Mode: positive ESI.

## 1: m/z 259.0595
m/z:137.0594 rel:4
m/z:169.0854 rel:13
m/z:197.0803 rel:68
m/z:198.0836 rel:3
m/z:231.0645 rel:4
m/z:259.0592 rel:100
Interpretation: Ion formula C14H11O5+; adduct and structure open. This scan alone may not settle the call. It comes off at 148 s.

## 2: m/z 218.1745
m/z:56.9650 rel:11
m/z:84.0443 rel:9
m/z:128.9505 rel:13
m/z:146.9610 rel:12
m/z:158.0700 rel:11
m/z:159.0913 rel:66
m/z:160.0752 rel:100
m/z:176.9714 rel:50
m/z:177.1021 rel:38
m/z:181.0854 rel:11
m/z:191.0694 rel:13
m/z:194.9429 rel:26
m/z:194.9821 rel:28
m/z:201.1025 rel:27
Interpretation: Best ion formula, uncertain: C11H24NO3+. This scan alone may not settle the call. Much of the strong signal is not assigned to this ion. It comes off at 148 s.

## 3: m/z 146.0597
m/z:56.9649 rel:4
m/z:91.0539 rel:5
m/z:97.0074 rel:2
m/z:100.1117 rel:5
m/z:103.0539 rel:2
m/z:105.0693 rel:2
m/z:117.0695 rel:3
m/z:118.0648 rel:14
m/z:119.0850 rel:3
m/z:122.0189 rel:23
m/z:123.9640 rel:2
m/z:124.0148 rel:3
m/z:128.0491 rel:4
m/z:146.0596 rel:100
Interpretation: Best ion formula, uncertain: C9H8NO+. It comes off at 149 s.

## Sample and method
Organism: Alternaria
MS platform: Q Exactive
Study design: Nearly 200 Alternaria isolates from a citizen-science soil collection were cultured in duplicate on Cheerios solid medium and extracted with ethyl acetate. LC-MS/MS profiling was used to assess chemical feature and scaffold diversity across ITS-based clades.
Material: fungal culture extract
Method: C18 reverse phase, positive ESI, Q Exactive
Time: 3 weeks
Extract: ethyl acetate
Title: Chemical and Genetic Fungal Diversity
